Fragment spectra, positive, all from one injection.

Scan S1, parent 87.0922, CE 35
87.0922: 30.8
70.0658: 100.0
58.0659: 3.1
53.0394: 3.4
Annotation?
C4H11N2+; most likely C4H10N2 as [M+H]+. No structure assigned. Confidence 0.87. Retention time: 1.1 min.

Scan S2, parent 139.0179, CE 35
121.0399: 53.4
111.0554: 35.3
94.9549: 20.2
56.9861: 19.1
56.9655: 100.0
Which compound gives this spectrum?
Likely calcium adduct ion: CaC4H7N2O+. This scan alone may not settle the call. Confidence 0.90. Retention time: 1.1 min.

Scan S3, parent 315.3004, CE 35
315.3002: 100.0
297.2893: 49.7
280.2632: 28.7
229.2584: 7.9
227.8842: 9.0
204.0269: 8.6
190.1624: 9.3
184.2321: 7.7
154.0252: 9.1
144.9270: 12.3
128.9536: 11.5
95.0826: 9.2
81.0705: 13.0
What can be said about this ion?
Tentative composition C18H39N2O2+. Retention time: 1.1 min.

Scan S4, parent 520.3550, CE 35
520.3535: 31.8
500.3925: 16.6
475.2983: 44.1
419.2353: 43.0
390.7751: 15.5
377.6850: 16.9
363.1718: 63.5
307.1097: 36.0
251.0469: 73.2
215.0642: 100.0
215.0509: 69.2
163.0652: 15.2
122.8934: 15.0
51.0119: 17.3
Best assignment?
Tentative composition C30H51NO4P+. This scan alone may not settle the call. Confidence 0.86. Retention time: 1.1 min.

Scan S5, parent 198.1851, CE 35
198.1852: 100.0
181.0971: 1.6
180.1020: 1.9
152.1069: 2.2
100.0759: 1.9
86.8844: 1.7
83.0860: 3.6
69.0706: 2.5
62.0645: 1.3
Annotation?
Ion formula C12H24NO+; adduct and structure open. Retention time: 1.2 min.

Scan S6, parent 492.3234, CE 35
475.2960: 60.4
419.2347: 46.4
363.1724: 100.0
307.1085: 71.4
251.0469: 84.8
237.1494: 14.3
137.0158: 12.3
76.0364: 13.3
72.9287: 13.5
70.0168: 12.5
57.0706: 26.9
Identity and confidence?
Fragments: 419.2347 C24H36O4P+, 363.1724 C20H28O4P+, 251.0469 C12H12O4P+, 57.0706 C4H9+. C28H47NO4P+; most likely C28H43O4P as [M+NH4]+. No structure assigned. Likely class: Organic phosphoric acids and derivatives. Confidence 0.81. Retention time: 1.2 min.
Candidates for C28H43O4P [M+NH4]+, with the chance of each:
bis(2,4-ditert-butylphenyl) hydrogen phosphate, CC(C)(C)c1ccc(OP(=O)(O)Oc2ccc(C(C)(C)C)cc2C(C)(C)C)c(C(C)(C)C)c1, p=38%
bis(2,6-ditert-butylphenyl) hydrogen phosphate, CC(C)(C)c1cccc(C(C)(C)C)c1OP(=O)(O)Oc1c(C(C)(C)C)cccc1C(C)(C)C, p=3%
CC(C)(C)CC(C)(C)c1ccc(OP(=O)(O)Oc2ccc(C(C)(C)CC(C)(C)C)cc2)cc1, p=3%
not listed, p=56%

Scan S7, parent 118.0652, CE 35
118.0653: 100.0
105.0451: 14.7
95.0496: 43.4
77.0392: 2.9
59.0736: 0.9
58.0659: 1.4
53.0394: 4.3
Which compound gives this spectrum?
Tentative composition C8H8N+. Retention time: 1.2 min.

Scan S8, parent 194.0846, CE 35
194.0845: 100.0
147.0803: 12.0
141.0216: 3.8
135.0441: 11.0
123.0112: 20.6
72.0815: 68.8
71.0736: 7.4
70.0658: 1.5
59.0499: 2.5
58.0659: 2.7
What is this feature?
Tentative composition C7H16NO3S+. Confidence 0.77. Retention time: 1.2 min.

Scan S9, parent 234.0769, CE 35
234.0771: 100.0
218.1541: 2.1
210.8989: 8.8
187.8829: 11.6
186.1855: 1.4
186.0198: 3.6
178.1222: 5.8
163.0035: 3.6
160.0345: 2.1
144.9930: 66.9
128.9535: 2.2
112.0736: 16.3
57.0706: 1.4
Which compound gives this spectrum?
Tentatively C[N+](C)(CCO)CCCS(=O)(=O)[O-] (C7H17NO4S, [M+Na]+). Likely class: Organic sulfonic acids and derivatives. Confidence 0.54. Retention time: 1.2 min.
Candidates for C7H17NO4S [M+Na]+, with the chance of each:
C[N+](C)(CCO)CCCS(=O)(=O)[O-], p=54%
not listed, p=46%

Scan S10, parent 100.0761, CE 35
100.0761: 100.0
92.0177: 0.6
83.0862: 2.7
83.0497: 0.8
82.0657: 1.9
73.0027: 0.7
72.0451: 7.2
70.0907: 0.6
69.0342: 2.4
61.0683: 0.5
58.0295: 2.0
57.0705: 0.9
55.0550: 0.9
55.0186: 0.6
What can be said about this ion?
Precursor loses H2O to 82.0657, C2H4 to 72.0451, CH5N to 69.0342, C3H6 to 58.0295. Small ions: 83.0497 C5H7O+, 82.0657 C5H8N+. Retention time: 1.3 min.

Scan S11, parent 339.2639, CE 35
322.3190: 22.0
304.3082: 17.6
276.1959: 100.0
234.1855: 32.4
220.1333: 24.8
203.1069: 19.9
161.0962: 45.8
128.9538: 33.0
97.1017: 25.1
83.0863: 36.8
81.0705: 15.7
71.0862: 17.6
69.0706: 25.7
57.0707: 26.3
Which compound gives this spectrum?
Small ions: 97.1017 C7H13+, 81.0705 C6H9+. Retention time: 1.3 min.

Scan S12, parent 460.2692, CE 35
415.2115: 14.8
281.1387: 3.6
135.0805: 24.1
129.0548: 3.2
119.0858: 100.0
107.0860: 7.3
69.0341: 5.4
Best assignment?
Tentative composition C26H38NO6+. This scan alone may not settle the call. Confidence 0.80. Retention time: 1.3 min.

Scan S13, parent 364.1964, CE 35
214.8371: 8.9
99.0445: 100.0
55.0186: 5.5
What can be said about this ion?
[M+NH4]+ of C16H26O8, probably C=CC(=O)OCCOCCOCCOCCOCCOC(=O)C=C. Likely class: Carboxylic acids and derivatives. Confidence 0.70. Retention time: 1.3 min.
Candidates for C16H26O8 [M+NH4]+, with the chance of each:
C=CC(=O)OCCOCCOCCOCCOCCOC(=O)C=C, p=70%
not listed, p=30%

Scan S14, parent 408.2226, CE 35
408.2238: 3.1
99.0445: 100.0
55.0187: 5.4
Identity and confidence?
Peaks explained: 99.0445 C5H7O2+, 55.0187 C3H3O+. Tentatively C=CC(=O)OCCOCCOCCOCCOCCOCCOC(=O)C=C (C18H30O9, [M+NH4]+). Confidence 0.64. Retention time: 1.4 min.
Candidates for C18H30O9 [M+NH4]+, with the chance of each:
C=CC(=O)OCCOCCOCCOCCOCCOCCOC(=O)C=C, p=64%
2-[2,3-bis(butoxycarbonyloxy)propoxy]ethyl prop-2-enoate, C=CC(=O)OCCOCC(COC(=O)OCCCC)OC(=O)OCCCC, p=4%
C=CC(=O)OCCOCC(COC(=O)OC(C)CC)OC(=O)OC(C)CC, p=3%
not listed, p=29%

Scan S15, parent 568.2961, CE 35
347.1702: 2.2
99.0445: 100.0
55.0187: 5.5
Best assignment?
Fragments: 99.0445 C5H7O2+, 55.0187 C3H3O+. C25H46NO13+; most likely C25H42O13 as [M+NH4]+. No structure assigned. Confidence 0.86. Retention time: 1.4 min.

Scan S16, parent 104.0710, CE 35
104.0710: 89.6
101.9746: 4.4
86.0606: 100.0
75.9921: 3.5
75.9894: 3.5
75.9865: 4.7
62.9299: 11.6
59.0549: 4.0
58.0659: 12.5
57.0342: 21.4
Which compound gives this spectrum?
[M+H]+ of C4H9NO2, probably 3-aminoisobutanoic acid, CC(CN)C(=O)O. Confidence 0.79. Retention time: 1.4 min.
Candidates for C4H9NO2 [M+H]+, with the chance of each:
3-aminoisobutanoic acid, CC(CN)C(=O)O, p=79%
not listed, p=21%

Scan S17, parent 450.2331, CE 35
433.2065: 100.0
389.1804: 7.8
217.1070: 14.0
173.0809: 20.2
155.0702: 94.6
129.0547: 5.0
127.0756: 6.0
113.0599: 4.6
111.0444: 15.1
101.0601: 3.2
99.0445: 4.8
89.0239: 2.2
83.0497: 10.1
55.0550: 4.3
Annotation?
Ion formula C20H36NO10+; adduct and structure open. Likely class: Carboxylic acids and derivatives. Confidence 0.99. Retention time: 1.5 min.

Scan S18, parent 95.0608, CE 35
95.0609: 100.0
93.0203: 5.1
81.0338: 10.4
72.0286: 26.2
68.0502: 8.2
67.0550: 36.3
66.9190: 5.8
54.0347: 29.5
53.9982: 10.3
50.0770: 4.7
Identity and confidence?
Precursor loses HCN to 68.0502. Retention time: 1.5 min.

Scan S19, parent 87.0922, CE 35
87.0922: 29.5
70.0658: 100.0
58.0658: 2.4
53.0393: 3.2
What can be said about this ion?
C4H11N2+; most likely C4H10N2 as [M+H]+. No structure assigned. Confidence 0.85. Retention time: 1.5 min.
Candidates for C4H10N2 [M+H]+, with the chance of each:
2-methylprop-1-ene-1,1-diamine, CC(C)=C(N)N, p=11%
1-imino-2-methylpropan-2-amine, CC(C)(N)C=N, p=4%
but-3-ene-1,1-diamine, C=CCC(N)N, p=4%
2-(methylideneamino)propan-2-amine, C=NC(C)(C)N, p=4%
pyrrolidin-3-amine, NC1CCNC1, p=3%
not listed, p=74%

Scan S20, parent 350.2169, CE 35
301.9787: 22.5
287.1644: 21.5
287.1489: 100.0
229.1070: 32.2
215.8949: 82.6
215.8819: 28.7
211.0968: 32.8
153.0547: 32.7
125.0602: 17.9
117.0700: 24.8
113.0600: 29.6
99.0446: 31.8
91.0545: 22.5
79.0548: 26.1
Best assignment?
Small ions: 125.0602 C7H9O2+, 117.0700 C9H9+, 113.0600 C6H9O2+, 99.0446 C5H7O2+, 91.0545 C7H7+, 79.0548 C6H7+. Retention time: 1.6 min.

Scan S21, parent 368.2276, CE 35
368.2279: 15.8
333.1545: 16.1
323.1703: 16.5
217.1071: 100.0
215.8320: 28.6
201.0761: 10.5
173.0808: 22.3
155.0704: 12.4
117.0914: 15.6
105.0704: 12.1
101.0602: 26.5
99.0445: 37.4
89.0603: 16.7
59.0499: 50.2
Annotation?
Precursor loses C2H7N to 323.1703. Small ions: 155.0704 C8H11O3+, 117.0914 C6H13O2+, 105.0704 C8H9+, 101.0602 C5H9O2+, 99.0445 C5H7O2+, 89.0603 C4H9O2+. Retention time: 1.6 min.

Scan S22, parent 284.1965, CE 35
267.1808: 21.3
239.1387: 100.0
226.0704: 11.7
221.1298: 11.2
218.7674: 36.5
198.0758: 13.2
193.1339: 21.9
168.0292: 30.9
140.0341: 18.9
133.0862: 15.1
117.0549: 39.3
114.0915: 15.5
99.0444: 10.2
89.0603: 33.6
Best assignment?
Tentative composition C14H26N3O3+. This scan alone may not settle the call. Confidence 0.84. Retention time: 1.7 min.

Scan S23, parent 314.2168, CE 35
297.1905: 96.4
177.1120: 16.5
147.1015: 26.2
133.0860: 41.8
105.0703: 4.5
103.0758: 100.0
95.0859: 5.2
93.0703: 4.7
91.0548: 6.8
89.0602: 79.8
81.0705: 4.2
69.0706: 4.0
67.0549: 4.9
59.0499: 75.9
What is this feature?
Fragment formulas: 103.0758 C5H11O2+, 89.0602 C4H9O2+, 59.0499 C3H7O+. [M+NH4]+ of C13H28O7, probably hexaethylene glycol monomethyl ether, COCCOCCOCCOCCOCCOCCO. Likely class: Organooxygen compounds. Confidence 0.77. Retention time: 1.7 min.
Candidates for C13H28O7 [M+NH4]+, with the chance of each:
hexaethylene glycol monomethyl ether, COCCOCCOCCOCCOCCOCCO, p=77%
not listed, p=23%

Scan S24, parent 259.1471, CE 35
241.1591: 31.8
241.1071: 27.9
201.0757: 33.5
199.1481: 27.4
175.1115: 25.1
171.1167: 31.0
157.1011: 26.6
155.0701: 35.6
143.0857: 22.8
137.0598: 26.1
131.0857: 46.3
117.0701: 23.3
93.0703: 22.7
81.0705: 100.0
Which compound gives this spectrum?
Small ions: 157.1011 C12H13+, 143.0857 C11H11+, 131.0857 C10H11+, 117.0701 C9H9+, 93.0703 C7H9+, 81.0705 C6H9+. Retention time: 1.7 min.

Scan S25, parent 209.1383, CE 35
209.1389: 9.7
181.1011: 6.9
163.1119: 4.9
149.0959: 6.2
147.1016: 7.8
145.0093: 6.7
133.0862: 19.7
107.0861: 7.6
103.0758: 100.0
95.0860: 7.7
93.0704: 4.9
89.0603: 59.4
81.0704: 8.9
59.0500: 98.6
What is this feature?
[M+H]+ of C9H20O5, probably COCCOCCOCCOCCO. Likely class: Organooxygen compounds. Confidence 0.80. Retention time: 1.8 min.
Candidates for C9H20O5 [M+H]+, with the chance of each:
COCCOCCOCCOCCO, p=80%
not listed, p=20%

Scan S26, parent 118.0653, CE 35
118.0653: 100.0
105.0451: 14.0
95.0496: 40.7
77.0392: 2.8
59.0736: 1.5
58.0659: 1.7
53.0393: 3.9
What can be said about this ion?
Tentative composition C8H8N+. Retention time: 1.8 min.

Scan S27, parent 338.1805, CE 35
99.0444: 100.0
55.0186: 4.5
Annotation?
Peaks explained: 99.0444 C5H7O2+, 55.0186 C3H3O+. Tentatively C=CC(=O)OCCOCCOCCOCCOCCC(=O)O (C14H24O8, [M+NH4]+). Likely class: Carboxylic acids and derivatives. Confidence 0.67. Retention time: 1.8 min.
Candidates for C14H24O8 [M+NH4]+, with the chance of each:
C=CC(=O)OCCOCCOCCOCCOCCC(=O)O, p=67%
C=C1C(=O)OCCOCCOCCOCCOCCOC1O (in silico), p=3%
not listed, p=30%

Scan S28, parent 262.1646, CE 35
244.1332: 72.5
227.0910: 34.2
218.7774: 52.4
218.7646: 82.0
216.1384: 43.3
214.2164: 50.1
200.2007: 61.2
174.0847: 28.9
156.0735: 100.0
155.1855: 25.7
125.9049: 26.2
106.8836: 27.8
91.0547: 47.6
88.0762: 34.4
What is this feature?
Tentative composition C12H24NO5+. Another ion of the same compound would help confirm this. Retention time: 1.9 min.

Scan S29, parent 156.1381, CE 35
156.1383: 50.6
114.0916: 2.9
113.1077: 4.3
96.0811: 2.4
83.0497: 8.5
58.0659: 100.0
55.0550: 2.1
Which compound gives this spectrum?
[M+H]+ of C9H17NO, probably Triacetonamine, CC1(C)CC(=O)CC(C)(C)N1. Likely class: Piperidines. Confidence 0.84. Retention time: 1.9 min.
Candidates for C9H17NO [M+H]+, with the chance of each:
Triacetonamine, CC1(C)CC(=O)CC(C)(C)N1, p=84%
not listed, p=16%

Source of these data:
Mass spectrometer: Q Exactive
Sample metadata: method: HILIC positive mode DDA; run type: pooled QC; chromatography: HILIC; SeQuant ZIC- pHILIC (150 x 2.1mm,5um); material: Marine particulate matter
Dataset: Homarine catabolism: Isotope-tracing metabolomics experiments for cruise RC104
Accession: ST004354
